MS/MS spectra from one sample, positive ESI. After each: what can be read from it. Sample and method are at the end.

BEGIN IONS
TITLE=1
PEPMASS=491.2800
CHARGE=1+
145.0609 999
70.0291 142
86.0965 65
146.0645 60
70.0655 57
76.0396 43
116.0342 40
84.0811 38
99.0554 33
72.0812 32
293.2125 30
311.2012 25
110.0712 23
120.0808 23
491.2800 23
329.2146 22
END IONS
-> Low-mass fragments fit 86.0965 C5H12N+, 70.0655 C4H8N+, 70.0291 C3H4NO+. Observed at 162 s.

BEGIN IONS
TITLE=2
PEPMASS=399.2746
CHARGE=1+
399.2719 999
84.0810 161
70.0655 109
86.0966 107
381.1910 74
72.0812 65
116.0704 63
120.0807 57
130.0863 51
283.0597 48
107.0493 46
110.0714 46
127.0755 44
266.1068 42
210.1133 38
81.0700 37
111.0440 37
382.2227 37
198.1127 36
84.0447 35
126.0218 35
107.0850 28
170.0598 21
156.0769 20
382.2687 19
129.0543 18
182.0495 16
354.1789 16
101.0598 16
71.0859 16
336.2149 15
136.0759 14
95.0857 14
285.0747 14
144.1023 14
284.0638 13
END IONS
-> Low-mass fragments fit 120.0807 C8H10N+, 116.0704 C5H10NO2+, 107.0850 C8H11+, 95.0857 C7H11+, 86.0966 C5H12N+, 84.0810 C5H10N+, 84.0447 C4H6NO+, 81.0700 C6H9+, 72.0812 C4H10N+, 71.0859 C5H11+, 70.0655 C4H8N+. Commonly read as 120.0807 (phenylalanine immonium), 86.0966 (leucine or isoleucine immonium), 84.0810 (lysine or pipecolate immonium), though other structures fit. Observed at 159 s.

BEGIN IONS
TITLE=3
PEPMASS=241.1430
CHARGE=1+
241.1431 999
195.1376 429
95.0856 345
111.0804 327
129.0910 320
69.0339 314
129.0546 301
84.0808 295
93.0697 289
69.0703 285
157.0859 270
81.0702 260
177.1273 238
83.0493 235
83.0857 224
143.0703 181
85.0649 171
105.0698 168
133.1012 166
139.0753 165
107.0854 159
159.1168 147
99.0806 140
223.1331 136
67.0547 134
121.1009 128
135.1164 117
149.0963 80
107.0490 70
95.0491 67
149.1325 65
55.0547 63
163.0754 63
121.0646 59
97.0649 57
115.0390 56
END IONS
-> Precursor loses H2O to 223.1331, CH2O2 to 195.1376, CH2O2 + H2O to 177.1273, C6H10O4 to 95.0856. Low-mass fragments fit 149.1325 C11H17+, 135.1164 C10H15+, 133.1012 C10H13+, 115.0390 C5H7O3+, 107.0854 C8H11+, 105.0698 C8H9+, 95.0856 C7H11+, 93.0697 C7H9+, 84.0808 C5H10N+, 83.0857 C6H11+, 81.0702 C6H9+, 69.0703 C5H9+, 69.0339 C4H5O+, 67.0547 C5H7+, 55.0547 C4H7+. Commonly read as 84.0808 (lysine or pipecolate immonium), though other structures fit. Observed at 157 s.

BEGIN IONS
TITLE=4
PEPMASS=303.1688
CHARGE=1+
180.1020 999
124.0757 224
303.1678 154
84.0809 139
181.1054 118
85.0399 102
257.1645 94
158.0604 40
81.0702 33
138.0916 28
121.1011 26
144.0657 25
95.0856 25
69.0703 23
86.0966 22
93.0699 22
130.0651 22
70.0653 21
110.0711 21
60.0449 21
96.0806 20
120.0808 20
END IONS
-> Best ion formula, uncertain: C17H23N2O3+. Observed at 159 s.
Assigned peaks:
- 84.0809 C5H10N+
- 85.0399 C3H5N2O+
- 124.0757 C7H10NO+ loss of C10H13NO2
- 158.0604 C10H8NO+ loss of C7H15NO2
- 180.1020 C10H14NO2+ loss of C7H9NO
- 257.1645 C16H21N2O+ loss of CH2O2
- 303.1678 C17H23N2O3+ precursor

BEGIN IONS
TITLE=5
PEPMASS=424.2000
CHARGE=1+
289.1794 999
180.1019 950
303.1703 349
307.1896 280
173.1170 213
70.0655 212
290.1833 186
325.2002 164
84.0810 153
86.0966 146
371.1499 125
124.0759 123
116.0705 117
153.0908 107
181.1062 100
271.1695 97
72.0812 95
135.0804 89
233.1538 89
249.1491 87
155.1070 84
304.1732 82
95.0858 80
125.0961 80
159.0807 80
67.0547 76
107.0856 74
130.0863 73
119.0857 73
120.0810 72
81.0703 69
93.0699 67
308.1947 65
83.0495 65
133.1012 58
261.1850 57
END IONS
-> Low-mass fragments fit 133.1012 C10H13+, 120.0810 C8H10N+, 119.0857 C9H11+, 116.0705 C5H10NO2+, 107.0856 C8H11+, 95.0858 C7H11+, 93.0699 C7H9+, 86.0966 C5H12N+, 84.0810 C5H10N+, 81.0703 C6H9+, 72.0812 C4H10N+, 70.0655 C4H8N+, 67.0547 C5H7+. Commonly read as 84.0810 (lysine or pipecolate immonium), 70.0655 (proline immonium), though other structures fit. Observed at 160 s.

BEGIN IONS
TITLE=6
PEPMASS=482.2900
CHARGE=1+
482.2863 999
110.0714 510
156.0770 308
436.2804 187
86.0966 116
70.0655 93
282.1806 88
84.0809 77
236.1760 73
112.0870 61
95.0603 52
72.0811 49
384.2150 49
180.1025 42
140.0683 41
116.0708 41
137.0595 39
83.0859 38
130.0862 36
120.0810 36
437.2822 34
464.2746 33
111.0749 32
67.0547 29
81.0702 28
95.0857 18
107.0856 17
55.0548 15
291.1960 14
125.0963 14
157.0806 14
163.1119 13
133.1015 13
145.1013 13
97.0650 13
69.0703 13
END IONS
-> Low-mass fragments fit 120.0810 C8H10N+, 116.0708 C5H10NO2+, 95.0603 C5H7N2+, 86.0966 C5H12N+, 84.0809 C5H10N+, 83.0859 C6H11+, 81.0702 C6H9+, 72.0811 C4H10N+, 70.0655 C4H8N+, 67.0547 C5H7+. Commonly read as 86.0966 (leucine or isoleucine immonium), 84.0809 (lysine or pipecolate immonium), 70.0655 (proline immonium), though other structures fit. Observed at 159 s.

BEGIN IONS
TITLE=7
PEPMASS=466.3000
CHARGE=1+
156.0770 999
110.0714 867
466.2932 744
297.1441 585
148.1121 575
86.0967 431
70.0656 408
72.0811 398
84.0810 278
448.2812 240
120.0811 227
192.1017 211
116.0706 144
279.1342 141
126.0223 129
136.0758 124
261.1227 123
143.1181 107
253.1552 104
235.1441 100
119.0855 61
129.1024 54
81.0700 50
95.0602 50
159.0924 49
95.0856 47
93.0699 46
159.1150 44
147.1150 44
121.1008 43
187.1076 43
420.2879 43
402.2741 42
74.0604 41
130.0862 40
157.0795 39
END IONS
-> Low-mass fragments fit 148.1121 C10H14N+, 120.0811 C8H10N+, 119.0855 C9H11+, 116.0706 C5H10NO2+, 95.0602 C5H7N2+, 86.0967 C5H12N+, 84.0810 C5H10N+, 81.0700 C6H9+, 72.0811 C4H10N+, 70.0656 C4H8N+. Commonly read as 120.0811 (phenylalanine immonium), 86.0967 (leucine or isoleucine immonium), 84.0810 (lysine or pipecolate immonium), though other structures fit. Observed at 161 s.

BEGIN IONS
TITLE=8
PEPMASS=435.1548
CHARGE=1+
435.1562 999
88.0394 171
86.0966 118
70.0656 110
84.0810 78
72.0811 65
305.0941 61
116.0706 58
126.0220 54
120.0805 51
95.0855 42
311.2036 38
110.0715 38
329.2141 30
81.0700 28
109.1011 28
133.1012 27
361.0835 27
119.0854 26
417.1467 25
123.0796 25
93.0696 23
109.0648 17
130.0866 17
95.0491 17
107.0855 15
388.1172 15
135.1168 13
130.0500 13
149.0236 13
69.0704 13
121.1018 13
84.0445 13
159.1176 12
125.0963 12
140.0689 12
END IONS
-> C19H28N2NaO6S+; most likely C19H28N2O6S as [M+Na]+. No structure assigned. This scan alone may not settle the call. Observed at 161 s.
Candidates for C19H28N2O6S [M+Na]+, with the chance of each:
- 0.12 CC(C)(CO)C(O)C(=O)NCCC(=O)NCCSC(=O)C(O)c1ccccc1 (in silico)
- 0.03 CC(C)(CO)C(O)C(=O)NCCC(=O)NCCSC(=O)Cc1ccc(O)cc1 (in silico)
- 0.85 something else
Assigned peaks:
- 69.0704 C5H9+
- 70.0656 C4H8N+
- 72.0811 C4H10N+
- 81.0700 C6H9+
- 84.0445 C4H6NO+
- 84.0810 C5H10N+
- 86.0966 C5H12N+
- 88.0394 C3H6NO2+
- 93.0696 C7H9+
- 95.0491 C6H7O+
- 95.0855 C7H11+
- 107.0855 C8H11+
- 109.0648 C7H9O+
- 109.1011 C8H13+
- 116.0706 C5H10NO2+
- 119.0854 C9H11+
- 120.0805 C8H10N+
- 123.0796 C8H11O+
- 125.0963 C8H13O+
- 126.0220 C2H8NO3S+
- 130.0500 C5H8NO3+
- 130.0866 C6H12NO2+
- 133.1012 C10H13+
- 135.1168 C10H15+
- 140.0689 C5H11NNaO2+
- 149.0236 C8H5O3+
- 159.1176 C12H15+
- 361.0835 C15H18N2NaO5S+ loss of C4H10O
- 388.1172 C18H23NNaO5S+ loss of CH5NO
- 417.1467 C19H26N2NaO5S+ loss of H2O
- 435.1562 C19H28N2NaO6S+ precursor

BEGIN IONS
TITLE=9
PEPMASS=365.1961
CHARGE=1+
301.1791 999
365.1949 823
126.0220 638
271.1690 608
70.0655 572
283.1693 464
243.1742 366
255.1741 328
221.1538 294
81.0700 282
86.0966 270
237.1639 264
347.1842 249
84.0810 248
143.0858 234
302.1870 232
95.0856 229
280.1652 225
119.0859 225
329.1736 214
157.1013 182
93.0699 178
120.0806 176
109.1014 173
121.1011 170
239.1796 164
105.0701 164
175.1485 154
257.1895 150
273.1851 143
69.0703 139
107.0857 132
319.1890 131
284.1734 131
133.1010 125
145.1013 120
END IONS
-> Candidate ion formulas, none certain: C21H25N4O2+, score 0.10. Precursor loses H2O to 347.1842, 2 H2O to 329.1736, CH2O2 + H2O to 301.1791. Low-mass fragments fit 157.1013 C12H13+, 145.1013 C11H13+, 143.0858 C11H11+, 133.1010 C10H13+, 120.0806 C8H10N+, 119.0859 C9H11+, 109.1014 C8H13+, 107.0857 C8H11+, 105.0701 C8H9+, 95.0856 C7H11+, 93.0699 C7H9+, 86.0966 C5H12N+, 84.0810 C5H10N+, 81.0700 C6H9+, 70.0655 C4H8N+, 69.0703 C5H9+. Commonly read as 120.0806 (phenylalanine immonium), 86.0966 (leucine or isoleucine immonium), 84.0810 (lysine or pipecolate immonium), though other structures fit. Observed at 160 s.

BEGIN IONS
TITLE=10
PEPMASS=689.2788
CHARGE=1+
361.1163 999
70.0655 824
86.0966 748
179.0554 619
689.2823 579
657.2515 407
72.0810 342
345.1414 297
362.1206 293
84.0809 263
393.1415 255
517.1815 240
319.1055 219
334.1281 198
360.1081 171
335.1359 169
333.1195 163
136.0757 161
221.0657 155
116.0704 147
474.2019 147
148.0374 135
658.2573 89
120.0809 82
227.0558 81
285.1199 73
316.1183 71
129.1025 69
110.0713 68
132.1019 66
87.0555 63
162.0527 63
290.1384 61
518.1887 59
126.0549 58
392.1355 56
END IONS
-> Best ion formula, uncertain: C34H42N4NaO10+. Observed at 157 s.
Assigned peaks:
- 70.0655 C4H8N+
- 72.0810 C4H10N+
- 84.0809 C5H10N+
- 86.0966 C5H12N+
- 87.0555 C3H7N2O+
- 110.0713 C5H8N3+
- 116.0704 C5H10NO2+
- 120.0809 C8H10N+
- 126.0549 C6H8NO2+
- 129.1025 C6H13N2O+
- 132.1019 C6H14NO2+
- 136.0757 C8H10NO+
- 148.0374 C6H7NNaO2+
- 162.0527 C7H9NNaO2+
- 316.1183 C17H18NO5+
- 518.1887 C26H29N3NaO7+ loss of C8H13NO3
- 657.2515 C33H38N4NaO9+ loss of CH4O
- 689.2823 C34H42N4NaO10+ precursor

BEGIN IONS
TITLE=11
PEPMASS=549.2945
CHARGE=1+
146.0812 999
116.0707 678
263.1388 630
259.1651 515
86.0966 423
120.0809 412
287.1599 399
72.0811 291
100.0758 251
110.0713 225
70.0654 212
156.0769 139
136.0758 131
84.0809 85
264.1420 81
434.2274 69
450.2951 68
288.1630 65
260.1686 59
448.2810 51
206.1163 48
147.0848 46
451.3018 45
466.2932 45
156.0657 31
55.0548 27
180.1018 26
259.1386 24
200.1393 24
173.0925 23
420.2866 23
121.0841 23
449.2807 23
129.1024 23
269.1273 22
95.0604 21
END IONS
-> C27H41N4O8+; most likely C27H40N4O8 as [M+H]+. No structure assigned. Observed at 156 s.
Assigned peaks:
- 70.0654 C4H8N+
- 72.0811 C4H10N+
- 84.0809 C5H10N+
- 86.0966 C5H12N+
- 100.0758 C5H10NO+
- 110.0713 C5H8N3+
- 116.0707 C5H10NO2+
- 120.0809 C8H10N+
- 136.0758 C8H10NO+
- 146.0812 C6H12NO3+
- 156.0769 C6H10N3O2+
- 259.1651 C12H23N2O4+
- 263.1388 C14H19N2O3+
- 287.1599 C13H23N2O5+
- 434.2274 C22H32N3O6+ loss of C5H9NO2
- 448.2810 C24H38N3O5+ loss of C3H3NO3
- 450.2951 C24H40N3O5+ loss of C3HNO3
- 466.2932 C24H40N3O6+ loss of C3HNO2

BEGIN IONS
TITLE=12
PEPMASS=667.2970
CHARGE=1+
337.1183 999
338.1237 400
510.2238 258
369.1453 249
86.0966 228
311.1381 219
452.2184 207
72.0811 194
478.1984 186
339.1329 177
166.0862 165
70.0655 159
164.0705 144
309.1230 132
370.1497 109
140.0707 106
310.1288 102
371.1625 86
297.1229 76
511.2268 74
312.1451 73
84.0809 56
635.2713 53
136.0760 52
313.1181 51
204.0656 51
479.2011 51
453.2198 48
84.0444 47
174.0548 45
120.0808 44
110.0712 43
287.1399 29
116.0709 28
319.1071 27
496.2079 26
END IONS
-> Best ion formula, uncertain: C34H43N4O10+. Observed at 157 s.
Assigned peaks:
- 70.0655 C4H8N+
- 72.0811 C4H10N+
- 84.0444 C4H6NO+
- 84.0809 C5H10N+
- 86.0966 C5H12N+
- 110.0712 C5H8N3+
- 120.0808 C8H10N+
- 136.0760 C8H10NO+
- 140.0707 C7H10NO2+
- 164.0705 C9H10NO2+
- 166.0862 C9H12NO2+
- 174.0548 C10H8NO2+
- 204.0656 C11H10NO3+
- 297.1229 C17H17N2O3+
- 309.1230 C18H17N2O3+
- 310.1288 C15H20NO6+
- 311.1381 C18H19N2O3+
- 312.1451 C15H22NO6+
- 313.1181 C17H17N2O4+
- 337.1183 C19H17N2O4+
- 339.1329 C19H19N2O4+
- 369.1453 C20H21N2O5+
- 452.2184 C25H30N3O5+
- 510.2238 C27H32N3O7+ loss of C7H11NO3
- 635.2713 C33H39N4O9+ loss of CH4O

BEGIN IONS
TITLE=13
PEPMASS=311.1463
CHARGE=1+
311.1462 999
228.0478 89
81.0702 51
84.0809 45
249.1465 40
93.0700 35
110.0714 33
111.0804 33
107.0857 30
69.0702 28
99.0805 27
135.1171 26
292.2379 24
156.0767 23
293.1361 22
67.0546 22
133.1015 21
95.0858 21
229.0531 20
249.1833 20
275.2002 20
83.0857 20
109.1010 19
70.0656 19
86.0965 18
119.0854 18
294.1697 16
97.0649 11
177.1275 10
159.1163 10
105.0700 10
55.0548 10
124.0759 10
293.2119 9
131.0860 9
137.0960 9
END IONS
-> Precursor loses H2O to 293.1361. Low-mass fragments fit 159.1163 C12H15+, 135.1171 C10H15+, 133.1015 C10H13+, 131.0860 C10H11+, 119.0854 C9H11+, 109.1010 C8H13+, 107.0857 C8H11+, 105.0700 C8H9+, 95.0858 C7H11+, 93.0700 C7H9+, 86.0965 C5H12N+, 84.0809 C5H10N+, 83.0857 C6H11+, 81.0702 C6H9+, 70.0656 C4H8N+, 69.0702 C5H9+, 67.0546 C5H7+, 55.0548 C4H7+. Commonly read as 86.0965 (leucine or isoleucine immonium), 84.0809 (lysine or pipecolate immonium), 70.0656 (proline immonium), though other structures fit. Observed at 161 s.

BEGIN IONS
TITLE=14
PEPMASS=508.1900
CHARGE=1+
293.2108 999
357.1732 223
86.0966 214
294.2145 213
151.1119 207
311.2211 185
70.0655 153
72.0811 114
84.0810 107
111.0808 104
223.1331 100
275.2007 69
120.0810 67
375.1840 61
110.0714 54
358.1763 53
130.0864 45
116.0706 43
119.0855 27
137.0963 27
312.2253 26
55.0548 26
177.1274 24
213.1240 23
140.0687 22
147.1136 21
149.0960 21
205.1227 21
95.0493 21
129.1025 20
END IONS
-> Low-mass fragments fit 120.0810 C8H10N+, 86.0966 C5H12N+, 84.0810 C5H10N+, 72.0811 C4H10N+, 70.0655 C4H8N+. Commonly read as 70.0655 (proline immonium), though other structures fit. Observed at 157 s.

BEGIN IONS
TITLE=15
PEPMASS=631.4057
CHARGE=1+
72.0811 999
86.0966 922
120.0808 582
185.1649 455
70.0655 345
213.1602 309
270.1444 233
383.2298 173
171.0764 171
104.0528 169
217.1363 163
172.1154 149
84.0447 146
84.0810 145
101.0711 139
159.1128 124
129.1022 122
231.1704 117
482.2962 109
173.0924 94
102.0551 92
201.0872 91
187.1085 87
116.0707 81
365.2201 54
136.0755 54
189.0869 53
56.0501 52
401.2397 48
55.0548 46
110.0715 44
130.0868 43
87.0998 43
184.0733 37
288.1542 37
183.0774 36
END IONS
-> Best ion formula, uncertain: C29H55N6O9+. This scan alone may not settle the call. Observed at 157 s.
Assigned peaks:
- 55.0548 C4H7+
- 56.0501 C3H6N+
- 70.0655 C4H8N+
- 72.0811 C4H10N+
- 84.0447 C4H6NO+
- 84.0810 C5H10N+
- 86.0966 C5H12N+
- 101.0711 C4H9N2O+
- 102.0551 C4H8NO2+
- 110.0715 C5H8N3+
- 116.0707 C5H10NO2+
- 120.0808 C8H10N+
- 129.1022 C6H13N2O+
- 130.0868 C6H12NO2+
- 136.0755 C8H10NO+
- 159.1128 C7H15N2O2+
- 171.0764 C7H11N2O3+
- 173.0924 C7H13N2O3+
- 185.1649 C10H21N2O+
- 187.1085 C8H15N2O3+
- 189.0869 C7H13N2O4+
- 213.1602 C11H21N2O2+
- 231.1704 C11H23N2O3+
- 270.1444 C12H20N3O4+
- 401.2397 C18H33N4O6+
- 482.2962 C23H40N5O6+ loss of C6H15NO3

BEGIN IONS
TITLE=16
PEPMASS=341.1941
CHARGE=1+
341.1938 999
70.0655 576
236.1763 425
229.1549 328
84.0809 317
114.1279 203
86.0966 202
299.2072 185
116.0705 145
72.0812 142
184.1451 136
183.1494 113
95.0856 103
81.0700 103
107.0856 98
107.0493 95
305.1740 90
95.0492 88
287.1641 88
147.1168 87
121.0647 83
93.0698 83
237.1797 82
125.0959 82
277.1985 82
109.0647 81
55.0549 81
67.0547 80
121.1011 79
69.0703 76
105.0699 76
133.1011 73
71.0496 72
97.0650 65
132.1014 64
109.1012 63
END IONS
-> Precursor loses 2 H2O to 305.1740, 3 H2O to 287.1641. Low-mass fragments fit 147.1168 C11H15+, 133.1011 C10H13+, 116.0705 C5H10NO2+, 114.1279 C7H16N+, 109.1012 C8H13+, 107.0856 C8H11+, 105.0699 C8H9+, 95.0856 C7H11+, 93.0698 C7H9+, 86.0966 C5H12N+, 84.0809 C5H10N+, 81.0700 C6H9+, 72.0812 C4H10N+, 71.0496 C4H7O+, 70.0655 C4H8N+, 69.0703 C5H9+, 67.0547 C5H7+, 55.0549 C4H7+. Commonly read as 86.0966 (leucine or isoleucine immonium), 84.0809 (lysine or pipecolate immonium), 70.0655 (proline immonium), though other structures fit. Observed at 161 s.

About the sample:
Sample origin: Mus musculus
MS platform: Q Exactive
Preparation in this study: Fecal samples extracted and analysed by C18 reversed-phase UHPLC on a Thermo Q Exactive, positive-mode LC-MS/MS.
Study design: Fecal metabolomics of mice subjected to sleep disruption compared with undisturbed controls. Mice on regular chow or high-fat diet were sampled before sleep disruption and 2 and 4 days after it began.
Treatment: sleep disruption
Time: before sleep disruption
Strain: C57BL/6N
Method: C18 RP UHPLC, Q Exactive, positive mode
Material: feces
Medium: regular chow diet
Latitude and longitude as deposited: 42.06 N, 87.67 W
Dataset: ONR MouseStudy
